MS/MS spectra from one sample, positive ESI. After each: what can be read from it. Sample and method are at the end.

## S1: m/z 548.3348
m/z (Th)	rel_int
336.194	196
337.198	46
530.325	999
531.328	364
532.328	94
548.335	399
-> Neutral losses: H2O to 530.325. Candidate ion formulas, none certain: C29H46N3O7+ 0.16; C32H47NNaO5+ 0.15. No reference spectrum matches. Retention 371 s.

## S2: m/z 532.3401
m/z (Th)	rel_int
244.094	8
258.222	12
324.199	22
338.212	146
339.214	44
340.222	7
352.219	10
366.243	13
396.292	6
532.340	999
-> Best ion formula, uncertain: C27H51NO7P+. This ion alone may not settle the call. Retention 382 s.

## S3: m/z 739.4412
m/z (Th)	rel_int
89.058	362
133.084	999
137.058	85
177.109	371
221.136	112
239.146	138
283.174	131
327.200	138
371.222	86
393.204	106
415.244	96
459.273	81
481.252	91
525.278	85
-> Low-mass fragments fit 89.058 C4H9O2+. Often a marker: 89.058 (polyethylene glycol unit); isomers are possible. No formula scored well. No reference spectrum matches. Retention 281 s.

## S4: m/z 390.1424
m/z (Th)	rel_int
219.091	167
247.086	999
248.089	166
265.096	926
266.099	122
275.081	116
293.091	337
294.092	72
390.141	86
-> Candidate ion formulas, none certain: C20H19F3N3O2+ 0.09. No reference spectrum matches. Retention 348 s.

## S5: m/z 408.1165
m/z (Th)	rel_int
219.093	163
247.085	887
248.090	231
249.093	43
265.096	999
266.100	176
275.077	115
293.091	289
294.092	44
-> Candidate ion formulas, none certain: C19H17F3N3O4+ 0.08. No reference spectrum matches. Retention 327 s.

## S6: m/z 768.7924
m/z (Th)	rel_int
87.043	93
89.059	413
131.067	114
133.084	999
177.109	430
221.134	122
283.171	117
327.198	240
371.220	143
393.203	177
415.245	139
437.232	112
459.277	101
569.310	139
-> Low-mass fragments fit 89.059 C4H9O2+, 87.043 C4H7O2+. Often a marker: 89.059 (polyethylene glycol unit); isomers are possible. No formula scored well. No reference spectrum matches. Retention 283 s.

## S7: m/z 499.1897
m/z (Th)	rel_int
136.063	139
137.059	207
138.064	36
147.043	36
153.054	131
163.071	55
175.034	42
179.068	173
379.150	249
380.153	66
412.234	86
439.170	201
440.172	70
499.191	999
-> Neutral losses: C2H4O2 to 439.170. Tentatively COc1cc(CCC(CC(CCc2cc(O)c(O)c(OC)c2)OC(C)=O)OC(C)=O)ccc1O (C25H32O9, [M+Na]+). Class: Diarylheptanoids. Retention 332 s.
Possible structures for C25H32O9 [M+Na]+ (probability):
COc1cc(CCC(CC(CCc2cc(O)c(O)c(OC)c2)OC(C)=O)OC(C)=O)ccc1O: 0.54
something else: 0.46

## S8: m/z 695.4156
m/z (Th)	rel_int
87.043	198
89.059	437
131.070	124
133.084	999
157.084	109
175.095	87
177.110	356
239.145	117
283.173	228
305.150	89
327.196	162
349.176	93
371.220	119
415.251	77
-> Low-mass fragments fit 89.059 C4H9O2+, 87.043 C4H7O2+. Often a marker: 89.059 (polyethylene glycol unit); isomers are possible. No formula scored well. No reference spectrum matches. Retention 278 s.

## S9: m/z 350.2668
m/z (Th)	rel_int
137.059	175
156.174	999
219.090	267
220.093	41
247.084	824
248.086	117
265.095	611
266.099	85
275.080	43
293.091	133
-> The ion is C21H36NO3+. A better scan would help confirm this. Much of the strong signal is not assigned to this ion. Retention 342 s.

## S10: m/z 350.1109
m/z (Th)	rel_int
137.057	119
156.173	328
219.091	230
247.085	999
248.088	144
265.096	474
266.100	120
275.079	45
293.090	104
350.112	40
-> Ion C19H16N3O4+, likely [M+H]+ of C19H15N3O4; structure open. Retention 343 s.

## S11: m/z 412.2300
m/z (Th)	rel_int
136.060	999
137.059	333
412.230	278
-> Tentatively CCCCCC(CC(=O)CCc1ccc(O)c(OC)c1)n1cnc2c(N)ncnc21 (C22H29N5O3, [M+H]+). Retention 300 s.
Possible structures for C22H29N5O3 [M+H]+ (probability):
CCCCCC(CC(=O)CCc1ccc(O)c(OC)c1)n1cnc2c(N)ncnc21: 0.65
something else: 0.35

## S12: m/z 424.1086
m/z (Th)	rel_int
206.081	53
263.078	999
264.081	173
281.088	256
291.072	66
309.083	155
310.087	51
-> No formula scored well. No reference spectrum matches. Retention 284 s.

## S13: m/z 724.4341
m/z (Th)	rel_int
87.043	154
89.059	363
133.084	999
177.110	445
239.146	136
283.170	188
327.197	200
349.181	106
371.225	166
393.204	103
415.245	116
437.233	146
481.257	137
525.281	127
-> Low-mass fragments fit 89.059 C4H9O2+, 87.043 C4H7O2+. Often a marker: 89.059 (polyethylene glycol unit); isomers are possible. No formula scored well. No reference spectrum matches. Retention 279 s.

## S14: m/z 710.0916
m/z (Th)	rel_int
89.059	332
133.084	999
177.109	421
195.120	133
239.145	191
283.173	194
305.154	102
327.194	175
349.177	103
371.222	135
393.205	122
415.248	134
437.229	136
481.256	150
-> Low-mass fragments fit 89.059 C4H9O2+. Often a marker: 89.059 (polyethylene glycol unit); isomers are possible. No formula scored well. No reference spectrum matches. Retention 278 s.

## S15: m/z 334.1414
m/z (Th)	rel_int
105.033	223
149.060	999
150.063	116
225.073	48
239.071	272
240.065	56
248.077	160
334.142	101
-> Tentatively Piperettine, O=C(C=CC=CC=Cc1ccc2c(c1)OCO2)N1CCCCC1 (C19H21NO3, [M+Na]+). Class: Benzodioxoles. This ion alone may not settle the call. Retention 392 s.

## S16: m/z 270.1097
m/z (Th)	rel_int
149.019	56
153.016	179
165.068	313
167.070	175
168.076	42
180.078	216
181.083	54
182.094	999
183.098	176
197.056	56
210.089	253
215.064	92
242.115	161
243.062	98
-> Neutral losses: CO to 242.115, C2H4O2 to 210.089. Ion C14H17NNaO3+, likely [M+Na]+ of C14H17NO3; structure open. This ion alone may not settle the call. Retention 295 s.

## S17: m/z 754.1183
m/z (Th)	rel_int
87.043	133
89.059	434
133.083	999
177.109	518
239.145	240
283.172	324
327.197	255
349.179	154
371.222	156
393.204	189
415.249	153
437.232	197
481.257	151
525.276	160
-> Best ion formula, uncertain: C37H33NNaO9S3+. This ion alone may not settle the call. Much of the strong signal is not assigned to this ion. Retention 281 s.

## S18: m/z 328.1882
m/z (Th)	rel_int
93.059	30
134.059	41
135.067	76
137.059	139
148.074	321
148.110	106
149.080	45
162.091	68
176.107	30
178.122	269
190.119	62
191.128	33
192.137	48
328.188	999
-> Candidate ion formulas, none certain: C15H26N3O5+ 0.10. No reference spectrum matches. Retention 330 s.

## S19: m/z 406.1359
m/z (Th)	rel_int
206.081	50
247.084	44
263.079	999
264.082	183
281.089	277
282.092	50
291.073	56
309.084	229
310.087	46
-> Best ion formula, uncertain: C22H20N3O5+. Retention 299 s.
Possible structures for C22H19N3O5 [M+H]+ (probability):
O=C(O)C1CCCN1C(=O)c1cc2c([nH]c3ccccc32)c(-c2ccc(CO)o2)n1 (in silico): 0.19
something else: 0.81

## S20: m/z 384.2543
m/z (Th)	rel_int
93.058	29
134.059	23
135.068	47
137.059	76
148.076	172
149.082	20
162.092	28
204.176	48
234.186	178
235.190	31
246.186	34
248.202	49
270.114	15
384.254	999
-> Candidate ion formulas, none certain: C24H34NO3+ 0.76. The first would be C24H33NO3 as [M+H]+. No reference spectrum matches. Retention 438 s.

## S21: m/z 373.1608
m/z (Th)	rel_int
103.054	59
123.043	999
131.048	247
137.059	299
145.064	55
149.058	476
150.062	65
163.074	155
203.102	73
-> Ion C21H25O6+, likely [M+H]+ of C21H24O6; structure open. Retention 308 s.

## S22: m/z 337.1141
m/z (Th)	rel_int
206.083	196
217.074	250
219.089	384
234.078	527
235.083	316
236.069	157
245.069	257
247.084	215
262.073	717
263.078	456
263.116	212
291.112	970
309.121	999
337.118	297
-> Reads as metal adduct ion. Retention 343 s.

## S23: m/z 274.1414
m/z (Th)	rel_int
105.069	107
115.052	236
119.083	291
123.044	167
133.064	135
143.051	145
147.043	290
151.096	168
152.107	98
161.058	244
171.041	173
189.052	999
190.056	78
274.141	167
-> The ion is C16H20NO3+. A better scan would help confirm this. Much of the strong signal is not assigned to this ion. Retention 289 s.

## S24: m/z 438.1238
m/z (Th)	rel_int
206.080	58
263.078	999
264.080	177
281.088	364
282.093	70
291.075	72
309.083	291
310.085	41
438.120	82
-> Neutral losses: C5H7NO3 to 309.083. No formula scored well. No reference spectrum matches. Retention 286 s.

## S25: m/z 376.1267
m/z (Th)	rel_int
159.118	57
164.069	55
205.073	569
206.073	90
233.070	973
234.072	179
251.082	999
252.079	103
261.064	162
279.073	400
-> Best ion formula, uncertain: C21H18N3O4+. Retention 329 s.
Possible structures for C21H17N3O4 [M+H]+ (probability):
O=C(O)C1CCCN1C(=O)c1cc2c([nH]c3ccccc32)c(-c2ccoc2)n1 (in silico): 0.14
something else: 0.86

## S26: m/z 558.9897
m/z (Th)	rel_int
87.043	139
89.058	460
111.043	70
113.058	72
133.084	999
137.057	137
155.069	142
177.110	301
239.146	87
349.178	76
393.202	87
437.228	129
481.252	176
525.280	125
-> Low-mass fragments fit 89.058 C4H9O2+, 87.043 C4H7O2+. Often a marker: 89.058 (polyethylene glycol unit); isomers are possible. No formula scored well. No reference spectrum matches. Retention 278 s.

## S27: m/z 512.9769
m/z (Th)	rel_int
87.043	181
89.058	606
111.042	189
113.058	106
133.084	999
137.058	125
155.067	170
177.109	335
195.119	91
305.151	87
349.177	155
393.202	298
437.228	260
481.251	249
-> Low-mass fragments fit 89.058 C4H9O2+, 87.043 C4H7O2+. Often a marker: 89.058 (polyethylene glycol unit); isomers are possible. No formula scored well. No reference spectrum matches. Retention 273 s.

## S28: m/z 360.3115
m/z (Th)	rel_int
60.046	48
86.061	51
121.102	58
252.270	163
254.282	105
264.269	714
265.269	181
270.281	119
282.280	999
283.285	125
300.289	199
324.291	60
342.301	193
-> Neutral losses: H2O to 342.301, C2H4O2 to 300.289. A weak lead: Cer 20:0;O3, C20H41NO4, [M+H]+. Retention 430 s.

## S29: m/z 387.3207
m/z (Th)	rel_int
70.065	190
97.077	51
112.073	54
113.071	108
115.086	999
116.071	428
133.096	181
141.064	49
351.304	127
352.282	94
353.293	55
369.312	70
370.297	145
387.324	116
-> [M+H]+ of C21H42N2O4; a weak lead is 3-hydroxyhexadecanoyl ornithine, CCCCCCCCCCCCCC(O)CC(=O)NC(CCCN)C(=O)O or something close to it. Class: Carboxylic acids and derivatives. Retention 374 s.
Possible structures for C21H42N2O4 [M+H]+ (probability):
3-hydroxyhexadecanoyl ornithine, CCCCCCCCCCCCCC(O)CC(=O)NC(CCCN)C(=O)O: 0.60
something else: 0.40

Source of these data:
Source given for the study: food metagenome
Mass spectrometer: maXis
Study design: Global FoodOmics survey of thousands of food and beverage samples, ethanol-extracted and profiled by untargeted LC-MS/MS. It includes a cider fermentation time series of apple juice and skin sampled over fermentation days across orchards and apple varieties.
Sample metadata: material: food; method: C18 reverse phase, positive ESI, maXis Impact HD; extract: ethanol-water
Dataset: GFOP - Food - Plate1-26;28
MassIVE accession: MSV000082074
